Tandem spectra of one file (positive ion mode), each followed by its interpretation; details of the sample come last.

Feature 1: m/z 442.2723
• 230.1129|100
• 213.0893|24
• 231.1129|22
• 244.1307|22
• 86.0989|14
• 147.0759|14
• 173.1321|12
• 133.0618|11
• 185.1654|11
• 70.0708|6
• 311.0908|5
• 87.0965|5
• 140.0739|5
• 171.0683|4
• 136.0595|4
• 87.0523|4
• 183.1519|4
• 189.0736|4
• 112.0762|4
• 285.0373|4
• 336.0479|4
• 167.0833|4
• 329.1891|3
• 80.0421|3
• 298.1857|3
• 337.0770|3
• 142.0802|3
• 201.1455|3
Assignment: C20H36N5O6+; most likely C20H35N5O6 as [M+H]+. No structure assigned. Confidence 0.81. Observed at 1.7 min.
Assigned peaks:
m/z 133.0618 C4H9N2O3+
m/z 136.0595 C4H10NO4+
m/z 147.0759 C5H11N2O3+
m/z 173.1321 C13H17+
m/z 185.1654 C10H21N2O+
m/z 230.1129 C9H16N3O4+
m/z 231.1129 C13H15N2O2+
m/z 244.1307 C10H18N3O4+
Candidates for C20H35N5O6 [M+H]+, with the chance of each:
0.06 CCC(C)C(N)C(=O)NC(C(=O)N1CCCC1C(=O)NC(CC(N)=O)C(=O)O)C(C)C (in silico)
0.04 CC(C)CC(N)C(=O)NC(C(=O)N1CCCC1C(=O)NC(CC(N)=O)C(=O)O)C(C)C (in silico)
0.90 other

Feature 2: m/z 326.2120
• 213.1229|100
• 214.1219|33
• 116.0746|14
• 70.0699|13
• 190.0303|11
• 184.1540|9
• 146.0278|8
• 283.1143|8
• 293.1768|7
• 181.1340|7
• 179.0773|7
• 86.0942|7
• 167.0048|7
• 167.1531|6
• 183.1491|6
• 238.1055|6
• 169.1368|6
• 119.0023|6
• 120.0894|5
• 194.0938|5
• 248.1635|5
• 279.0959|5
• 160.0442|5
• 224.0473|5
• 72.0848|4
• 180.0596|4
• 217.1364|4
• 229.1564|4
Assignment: Best ion formula, uncertain: C16H28N3O4+. This scan alone may not settle the call. Confidence 0.75. Observed at 1.8 min.
Assigned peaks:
m/z 167.1531 C10H19N2+
m/z 181.1340 C10H17N2O+
m/z 183.1491 C10H19N2O+
m/z 213.1229 C10H17N2O3+
m/z 214.1219 C14H16NO+
m/z 229.1564 C11H21N2O3+ loss of C5H7NO
m/z 238.1055 C12H16NO4+ loss of C4H12N2
m/z 248.1635 C15H22NO2+ loss of CH6N2O2
Candidates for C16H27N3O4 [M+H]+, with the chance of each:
0.22 Ile-Pro-Pro, CCC(C)C(N)C(=O)N1CCCC1C(=O)N1CCCC1C(=O)O
0.21 Leu-Pro-Pro, CC(C)CC(N)C(=O)N1CCCC1C(=O)N1CCCC1C(=O)O
0.57 other

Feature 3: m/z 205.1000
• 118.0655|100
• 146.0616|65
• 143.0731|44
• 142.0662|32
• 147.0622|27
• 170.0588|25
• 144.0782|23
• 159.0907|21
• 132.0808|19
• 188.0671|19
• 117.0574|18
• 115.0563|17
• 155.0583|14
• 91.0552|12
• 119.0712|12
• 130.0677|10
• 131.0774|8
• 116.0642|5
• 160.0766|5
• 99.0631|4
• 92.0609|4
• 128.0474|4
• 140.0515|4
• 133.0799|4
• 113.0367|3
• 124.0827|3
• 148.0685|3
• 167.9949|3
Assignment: [M+H]+ of C11H12N2O2, probably Tryptophan, NC(Cc1c[nH]c2ccccc12)C(=O)O. Class: Indoles and derivatives. Confidence 0.71. Observed at 1.6 min.
Assigned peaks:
m/z 91.0552 C7H7+
m/z 118.0655 C8H8N+ (piece *c1c[nH]c2ccccc12)
m/z 132.0808 C9H10N+ (piece *Cc1c[nH]c2ccccc12)
m/z 142.0662 C10H8N+ loss of CH5NO2
m/z 146.0616 C9H8NO+ loss of C2H5NO
m/z 159.0907 C10H11N2+ tryptophan immonium
m/z 160.0766 C10H10NO+ loss of CH3NO
m/z 170.0588 C11H8NO+ loss of H2O + NH3
Candidates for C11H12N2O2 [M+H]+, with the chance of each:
0.71 Tryptophan, NC(Cc1c[nH]c2ccccc12)C(=O)O
0.29 other

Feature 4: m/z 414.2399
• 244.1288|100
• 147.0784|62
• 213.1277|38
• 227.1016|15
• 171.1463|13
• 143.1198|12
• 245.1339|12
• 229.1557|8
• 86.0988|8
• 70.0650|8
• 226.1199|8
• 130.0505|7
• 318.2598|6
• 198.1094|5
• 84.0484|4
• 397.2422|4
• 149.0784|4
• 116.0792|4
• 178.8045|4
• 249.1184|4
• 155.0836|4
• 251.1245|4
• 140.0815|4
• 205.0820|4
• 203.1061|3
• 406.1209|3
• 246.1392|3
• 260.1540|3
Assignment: Best ion formula, uncertain: C18H32N5O6+. This scan alone may not settle the call. Confidence 0.54. Observed at 1.8 min.
Assigned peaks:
m/z 70.0650 C4H8N+
m/z 130.0505 C5H8NO3+
m/z 198.1094 C5H16N3O5+
m/z 213.1277 C15H17O+
m/z 227.1016 C10H15N2O4+
m/z 229.1557 C11H21N2O3+
m/z 244.1288 C10H18N3O4+

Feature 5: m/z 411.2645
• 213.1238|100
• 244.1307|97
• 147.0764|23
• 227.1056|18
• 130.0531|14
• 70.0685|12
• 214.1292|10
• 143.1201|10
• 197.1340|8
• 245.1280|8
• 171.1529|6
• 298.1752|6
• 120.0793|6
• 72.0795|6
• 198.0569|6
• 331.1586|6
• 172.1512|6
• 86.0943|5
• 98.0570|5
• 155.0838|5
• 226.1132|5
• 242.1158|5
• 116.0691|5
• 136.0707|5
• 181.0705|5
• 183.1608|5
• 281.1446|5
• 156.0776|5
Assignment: C20H35N4O5+; most likely C20H34N4O5 as [M+H]+. No structure assigned. This scan alone may not settle the call. Confidence 0.74. Observed at 1.9 min.
Assigned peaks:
m/z 72.0795 C4H10N+
m/z 120.0793 C8H10N+
m/z 136.0707 C3H10N3O3+
m/z 147.0764 C5H11N2O3+
m/z 155.0838 C12H11+
m/z 156.0776 C6H10N3O2+
m/z 181.0705 C7H9N4O2+
m/z 183.1608 C9H19N4+
m/z 197.1340 C15H17+
m/z 198.0569 C12H8NO2+
m/z 213.1238 C10H17N2O3+
m/z 242.1158 C10H16N3O4+
m/z 244.1307 C10H18N3O4+
m/z 298.1752 C14H24N3O4+
Candidates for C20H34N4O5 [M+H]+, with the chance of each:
0.35 CC(C)C(N)C(=O)NC(C(=O)N1CCCC1C(=O)N1CCCC1C(=O)O)C(C)C
0.05 CC(C)C(N)C(=O)N1CCCC1C(=O)OC(=O)C1CCCN1C(=O)C(N)C(C)C
0.60 other

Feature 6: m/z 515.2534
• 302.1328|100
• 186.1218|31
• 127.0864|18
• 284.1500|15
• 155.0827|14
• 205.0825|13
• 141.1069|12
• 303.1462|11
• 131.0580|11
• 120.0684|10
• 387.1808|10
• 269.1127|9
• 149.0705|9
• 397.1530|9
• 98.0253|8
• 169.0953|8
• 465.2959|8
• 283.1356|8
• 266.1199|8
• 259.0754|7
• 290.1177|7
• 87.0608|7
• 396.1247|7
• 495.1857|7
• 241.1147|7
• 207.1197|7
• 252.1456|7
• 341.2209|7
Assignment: C21H35N6O9+; most likely C21H34N6O9 as [M+H]+. No structure assigned. This scan alone may not settle the call. Confidence 0.71. Observed at 1.7 min.
Assigned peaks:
m/z 98.0253 C4H4NO2+
m/z 127.0864 C6H11N2O+
m/z 149.0705 C8H9N2O+
m/z 155.0827 C7H11N2O2+
m/z 241.1147 C6H17N4O6+
m/z 266.1199 C17H16NO2+
m/z 284.1500 C14H22NO5+
m/z 396.1247 C18H22NO9+
Candidates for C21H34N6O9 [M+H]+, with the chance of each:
0.15 CC(C)C(NC(=O)C(N)CC(N)=O)C(=O)N1CCCC1C(=O)NCC(=O)NC(CCC(=O)O)C(=O)O (in silico)
0.85 other

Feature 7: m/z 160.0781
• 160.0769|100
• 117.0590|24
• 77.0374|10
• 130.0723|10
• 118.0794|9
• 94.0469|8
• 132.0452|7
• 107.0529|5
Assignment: C10H10NO+; most likely C10H9NO as [M+H]+. No structure assigned. Confidence 0.84. Observed at 2.0 min.
Assigned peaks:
m/z 77.0374 C6H5+ loss of C4H5NO
m/z 132.0452 C8H6NO+ loss of C2H4
m/z 160.0769 C10H10NO+ precursor
Candidates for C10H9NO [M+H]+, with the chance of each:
0.14 1-methyl-2-quinolinone, Cn1c(=O)ccc2ccccc21
0.10 6-methoxyquinoline, COc1ccc2ncccc2c1
0.04 5,6-dihydrocyclohepta[c]pyridin-7-one, O=C1C=Cc2cnccc2CC1
0.03 Hydroxymethylquinoline, Cc1cc(O)c2ccccc2n1
0.69 other

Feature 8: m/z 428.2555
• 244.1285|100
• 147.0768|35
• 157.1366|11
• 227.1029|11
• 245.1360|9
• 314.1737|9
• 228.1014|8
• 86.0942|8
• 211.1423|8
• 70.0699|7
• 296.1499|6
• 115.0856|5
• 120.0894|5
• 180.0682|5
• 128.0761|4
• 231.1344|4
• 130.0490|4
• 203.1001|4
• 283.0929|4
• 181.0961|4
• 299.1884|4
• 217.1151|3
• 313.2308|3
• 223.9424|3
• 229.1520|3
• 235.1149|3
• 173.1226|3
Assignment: C19H34N5O6+; most likely C19H33N5O6 as [M+H]+. No structure assigned. This scan alone may not settle the call. Confidence 0.81. Observed at 1.8 min.
Assigned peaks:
m/z 115.0856 C5H11N2O+
m/z 130.0490 C5H8NO3+
m/z 147.0768 C5H11N2O3+
m/z 227.1029 C10H15N2O4+
m/z 228.1014 C14H14NO2+
m/z 231.1344 C10H19N2O4+
m/z 244.1285 C10H18N3O4+
m/z 245.1360 C12H21O5+
Candidates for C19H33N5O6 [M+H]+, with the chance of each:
0.11 CCC(C)C(NC(=O)C(C)N)C(=O)N1CCCC1C(=O)NC(CCC(N)=O)C(=O)O (in silico)
0.07 CC(C)CC(NC(=O)C(C)N)C(=O)N1CCCC1C(=O)NC(CCC(N)=O)C(=O)O (in silico)
0.82 other

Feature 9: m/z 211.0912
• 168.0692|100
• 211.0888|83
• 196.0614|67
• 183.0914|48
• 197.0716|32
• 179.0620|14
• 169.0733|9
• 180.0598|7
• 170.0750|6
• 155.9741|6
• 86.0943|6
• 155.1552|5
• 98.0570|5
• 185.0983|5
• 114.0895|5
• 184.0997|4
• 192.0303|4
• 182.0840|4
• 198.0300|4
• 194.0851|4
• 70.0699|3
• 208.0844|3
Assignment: Best ion formula, uncertain: C10H15N2OS+. This ion alone may not settle the call. Much of the strong signal is not assigned to this ion. Observed at 1.9 min.

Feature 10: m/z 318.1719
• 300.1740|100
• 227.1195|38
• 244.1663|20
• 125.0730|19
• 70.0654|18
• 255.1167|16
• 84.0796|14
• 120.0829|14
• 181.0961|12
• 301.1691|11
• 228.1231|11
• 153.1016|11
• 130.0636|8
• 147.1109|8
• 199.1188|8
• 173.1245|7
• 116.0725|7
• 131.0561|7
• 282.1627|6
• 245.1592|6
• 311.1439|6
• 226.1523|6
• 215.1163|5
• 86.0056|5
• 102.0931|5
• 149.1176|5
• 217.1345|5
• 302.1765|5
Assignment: Best ion formula, uncertain: C18H24NO4+. This scan alone may not settle the call. Much of the strong signal is not assigned to this ion. Observed at 2.0 min.

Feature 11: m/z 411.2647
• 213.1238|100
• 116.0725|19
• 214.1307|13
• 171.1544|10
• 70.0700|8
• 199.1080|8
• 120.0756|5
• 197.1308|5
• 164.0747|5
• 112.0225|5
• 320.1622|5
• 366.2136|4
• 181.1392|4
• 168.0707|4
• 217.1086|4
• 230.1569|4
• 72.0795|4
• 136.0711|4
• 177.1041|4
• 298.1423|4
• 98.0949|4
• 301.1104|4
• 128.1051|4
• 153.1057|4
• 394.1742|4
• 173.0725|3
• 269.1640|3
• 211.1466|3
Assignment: Tentatively CC(C)C(N)C(=O)NC(C(=O)N1CCCC1C(=O)N1CCCC1C(=O)O)C(C)C or a related isomer (C20H34N4O5, [M+H]+). Class: Polypeptides. This scan alone may not settle the call. Confidence 0.58. Observed at 2.1 min.
Assigned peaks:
m/z 72.0795 C4H10N+
m/z 112.0225 CH6NO5+
m/z 116.0725 C5H10NO2+
m/z 120.0756 C3H10N3O2+
m/z 136.0711 C3H10N3O3+
m/z 197.1308 C15H17+
m/z 199.1080 C9H15N2O3+
m/z 213.1238 C10H17N2O3+
Candidates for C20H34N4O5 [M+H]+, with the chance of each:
0.58 CC(C)C(N)C(=O)NC(C(=O)N1CCCC1C(=O)N1CCCC1C(=O)O)C(C)C
0.42 other

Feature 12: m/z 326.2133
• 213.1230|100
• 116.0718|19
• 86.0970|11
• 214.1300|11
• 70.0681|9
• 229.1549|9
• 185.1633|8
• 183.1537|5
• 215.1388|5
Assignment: Tentatively Ile-Pro-Pro, CCC(C)C(N)C(=O)N1CCCC1C(=O)N1CCCC1C(=O)O or a related isomer (C16H27N3O4, [M+H]+). Confidence 0.51. Observed at 2.0 min.
Assigned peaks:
m/z 86.0970 C5H12N+
m/z 116.0718 C5H10NO2+
m/z 185.1633 C10H21N2O+
m/z 213.1230 C10H17N2O3+
m/z 215.1388 C10H19N2O3+
m/z 229.1549 C11H21N2O3+ loss of C5H7NO
Candidates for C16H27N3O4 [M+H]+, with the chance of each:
0.32 Ile-Pro-Pro, CCC(C)C(N)C(=O)N1CCCC1C(=O)N1CCCC1C(=O)O
0.26 Leu-Pro-Pro, CC(C)CC(N)C(=O)N1CCCC1C(=O)N1CCCC1C(=O)O
0.42 other

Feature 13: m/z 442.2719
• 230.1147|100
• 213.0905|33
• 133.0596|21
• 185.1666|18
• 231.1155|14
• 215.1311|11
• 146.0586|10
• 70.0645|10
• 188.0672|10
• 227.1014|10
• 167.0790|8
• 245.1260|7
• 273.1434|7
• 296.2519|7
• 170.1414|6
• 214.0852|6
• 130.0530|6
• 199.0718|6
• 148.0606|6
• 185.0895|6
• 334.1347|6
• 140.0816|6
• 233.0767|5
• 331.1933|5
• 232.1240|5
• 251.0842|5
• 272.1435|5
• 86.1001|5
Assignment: Best ion formula, uncertain: C20H36N5O6+. This scan alone may not settle the call. Confidence 0.60. Observed at 1.7 min.
Assigned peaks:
m/z 70.0645 C4H8N+
m/z 133.0596 C4H9N2O3+
m/z 140.0816 C6H10N3O+
m/z 185.1666 C10H21N2O+
m/z 188.0672 C6H10N3O4+
m/z 199.0718 C8H11N2O4+
m/z 213.0905 C14H13O2+
m/z 214.0852 C13H12NO2+
m/z 227.1014 C10H15N2O4+
m/z 230.1147 C9H16N3O4+
m/z 233.0767 C8H13N2O6+
m/z 245.1260 C9H17N4O4+
m/z 273.1434 C12H21N2O5+

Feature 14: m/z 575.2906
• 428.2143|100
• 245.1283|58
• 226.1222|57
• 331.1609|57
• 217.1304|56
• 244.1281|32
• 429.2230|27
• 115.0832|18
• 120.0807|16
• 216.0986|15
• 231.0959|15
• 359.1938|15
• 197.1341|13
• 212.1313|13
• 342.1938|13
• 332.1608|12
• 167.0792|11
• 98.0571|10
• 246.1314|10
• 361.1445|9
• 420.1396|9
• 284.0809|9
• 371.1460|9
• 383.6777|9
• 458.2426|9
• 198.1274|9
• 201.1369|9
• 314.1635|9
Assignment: Best ion formula, uncertain: C27H39N6O8+. This scan alone may not settle the call. Confidence 0.64. Observed at 1.9 min.
Assigned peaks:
m/z 120.0807 C8H10N+
m/z 198.1274 C14H16N+
m/z 216.0986 C8H14N3O4+
m/z 217.1304 C8H17N4O3+
m/z 226.1222 C15H16NO+
m/z 244.1281 C10H18N3O4+
m/z 245.1283 C14H17N2O2+
m/z 361.1445 C12H21N6O7+
m/z 458.2426 C23H32N5O5+
Candidates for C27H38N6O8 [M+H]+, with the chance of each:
0.41 NC(=O)CCC(NC(=O)C1CCCN1C(=O)C1CCCN1C(=O)C(N)Cc1ccccc1)C(=O)NC(CO)C(=O)O
0.59 other

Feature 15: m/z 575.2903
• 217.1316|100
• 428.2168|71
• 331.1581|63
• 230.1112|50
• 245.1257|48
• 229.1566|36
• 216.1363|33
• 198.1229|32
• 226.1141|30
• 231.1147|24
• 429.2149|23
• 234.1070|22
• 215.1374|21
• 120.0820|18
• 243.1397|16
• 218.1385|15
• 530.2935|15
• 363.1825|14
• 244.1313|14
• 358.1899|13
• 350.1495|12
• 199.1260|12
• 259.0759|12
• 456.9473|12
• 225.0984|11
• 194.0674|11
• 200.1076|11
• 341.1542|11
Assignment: Tentatively NC(=O)CCC(NC(=O)C1CCCN1C(=O)C1CCCN1C(=O)C(N)Cc1ccccc1)C(=O)NC(CO)C(=O)O or a related isomer (C27H38N6O8, [M+H]+). Class: Polypeptides. This scan alone may not settle the call. Confidence 0.68. Observed at 2.1 min.
Assigned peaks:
m/z 120.0820 C8H10N+
m/z 198.1229 C9H16N3O2+
m/z 200.1076 C13H14NO+
m/z 226.1141 C5H16N5O5+
m/z 234.1070 C8H16N3O5+
m/z 429.2149 C22H29N4O5+
Candidates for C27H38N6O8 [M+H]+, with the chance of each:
0.68 NC(=O)CCC(NC(=O)C1CCCN1C(=O)C1CCCN1C(=O)C(N)Cc1ccccc1)C(=O)NC(CO)C(=O)O
0.32 other

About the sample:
Sample origin: Pseudomonas aeruginosa
Acquired on: microTOF LC
Sample: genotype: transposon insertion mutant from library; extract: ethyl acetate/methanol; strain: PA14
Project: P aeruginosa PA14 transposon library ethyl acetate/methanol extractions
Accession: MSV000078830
